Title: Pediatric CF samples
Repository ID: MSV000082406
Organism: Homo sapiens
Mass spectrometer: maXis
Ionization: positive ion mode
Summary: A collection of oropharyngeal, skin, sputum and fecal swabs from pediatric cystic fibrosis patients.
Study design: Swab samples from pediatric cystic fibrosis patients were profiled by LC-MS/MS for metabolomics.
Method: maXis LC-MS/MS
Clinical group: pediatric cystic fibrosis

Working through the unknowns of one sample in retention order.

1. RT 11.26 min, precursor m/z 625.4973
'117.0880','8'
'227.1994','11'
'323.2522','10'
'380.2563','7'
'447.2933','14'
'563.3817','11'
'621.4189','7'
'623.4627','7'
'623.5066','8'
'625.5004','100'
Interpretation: Ion formula probably C35H70NaO7+. This ion alone may not settle the call.

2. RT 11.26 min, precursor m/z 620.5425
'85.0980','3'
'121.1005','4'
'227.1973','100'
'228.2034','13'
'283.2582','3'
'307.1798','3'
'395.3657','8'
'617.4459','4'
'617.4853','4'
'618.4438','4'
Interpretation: Ion formula probably C35H74NO7+. This scan alone may not settle the call. Much of the strong signal is not assigned to this ion.

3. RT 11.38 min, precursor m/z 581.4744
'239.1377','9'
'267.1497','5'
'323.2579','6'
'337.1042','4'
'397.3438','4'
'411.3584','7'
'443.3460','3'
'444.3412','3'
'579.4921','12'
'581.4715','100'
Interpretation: Ion formula probably C33H66NaO6+. This ion alone may not settle the call.

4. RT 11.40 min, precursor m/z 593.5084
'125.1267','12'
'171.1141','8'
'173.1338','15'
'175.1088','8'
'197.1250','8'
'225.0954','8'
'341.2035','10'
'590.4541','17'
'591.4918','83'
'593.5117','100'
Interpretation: Ion formula probably C35H70NaO5+. This ion alone may not settle the call.

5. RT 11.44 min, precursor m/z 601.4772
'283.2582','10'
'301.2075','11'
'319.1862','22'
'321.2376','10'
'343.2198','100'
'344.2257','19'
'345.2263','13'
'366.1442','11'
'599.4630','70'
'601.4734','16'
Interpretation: Ion formula probably C36H66NaO5+. This ion alone may not settle the call. Much of the strong signal is not assigned to this ion.

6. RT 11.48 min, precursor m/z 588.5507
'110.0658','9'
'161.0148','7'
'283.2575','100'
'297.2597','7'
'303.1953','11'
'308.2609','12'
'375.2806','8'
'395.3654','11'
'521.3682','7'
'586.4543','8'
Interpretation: Ion formula probably C35H74NO5+. This scan alone may not settle the call. Much of the strong signal is not assigned to this ion.

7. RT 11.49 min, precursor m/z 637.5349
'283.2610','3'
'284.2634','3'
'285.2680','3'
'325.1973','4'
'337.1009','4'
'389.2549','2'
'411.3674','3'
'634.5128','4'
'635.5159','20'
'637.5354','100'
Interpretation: Ion formula probably C39H73O6+. This scan alone may not settle the call.

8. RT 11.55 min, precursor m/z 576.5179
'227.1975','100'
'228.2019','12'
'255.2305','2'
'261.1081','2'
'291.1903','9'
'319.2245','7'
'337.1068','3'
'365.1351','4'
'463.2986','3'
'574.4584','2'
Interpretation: Composition C33H70NO6+; not identified further. This scan alone may not settle the call. Much of the strong signal is not assigned to this ion.

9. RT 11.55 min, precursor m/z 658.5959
'195.1164','2'
'263.2671','3'
'280.2592','2'
'309.2764','100' = C20H37O2+
'310.2824','16'
'311.2897','15'
'312.2919','3'
'343.2331','2'
'347.2218','3'
'655.5471','2'
Interpretation: Ion formula probably C39H80NO6+.
Candidates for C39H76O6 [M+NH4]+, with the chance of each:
CCCCCCCCC=CCCCCCCCC(=O)OCCOCCOCCOCCOCCCCCCCCCCCCC (in silico) 0.15
something else 0.85

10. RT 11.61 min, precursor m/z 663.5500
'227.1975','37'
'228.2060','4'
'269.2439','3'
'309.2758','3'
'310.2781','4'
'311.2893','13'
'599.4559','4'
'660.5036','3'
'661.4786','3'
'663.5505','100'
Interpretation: Ion formula probably C41H75O6+. This scan alone may not settle the call.

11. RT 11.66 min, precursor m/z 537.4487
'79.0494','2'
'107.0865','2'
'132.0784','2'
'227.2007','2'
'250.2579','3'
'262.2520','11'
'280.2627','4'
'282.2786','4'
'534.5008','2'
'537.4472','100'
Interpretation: Ion formula probably C31H62NaO5+. This ion alone may not settle the call.

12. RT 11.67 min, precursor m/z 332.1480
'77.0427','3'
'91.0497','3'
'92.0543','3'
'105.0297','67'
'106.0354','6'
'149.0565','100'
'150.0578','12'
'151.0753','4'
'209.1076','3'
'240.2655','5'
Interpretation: Composition C18H22NO5+; not identified further. This scan alone may not settle the call. Much of the strong signal is not assigned to this ion.

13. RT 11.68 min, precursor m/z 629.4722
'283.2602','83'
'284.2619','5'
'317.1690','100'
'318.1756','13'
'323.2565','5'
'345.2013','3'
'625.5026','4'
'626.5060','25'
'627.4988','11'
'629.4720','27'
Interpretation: Ion formula probably C39H65O6+. This scan alone may not settle the call. Much of the strong signal is not assigned to this ion.

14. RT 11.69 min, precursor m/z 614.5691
'193.1879','8'
'267.2262','6'
'309.2764','100' = C20H37O2+
'310.2824','20'
'311.2888','24'
'312.3033','6'
'319.1965','10'
'327.2369','8'
'337.1003','7'
'611.5170','8'
Interpretation: Ion formula probably C37H76NO5+. This scan alone may not settle the call.

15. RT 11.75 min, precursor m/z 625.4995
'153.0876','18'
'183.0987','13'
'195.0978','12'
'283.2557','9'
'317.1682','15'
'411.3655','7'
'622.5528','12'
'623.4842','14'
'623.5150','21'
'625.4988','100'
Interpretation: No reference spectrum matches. Formula: undetermined.
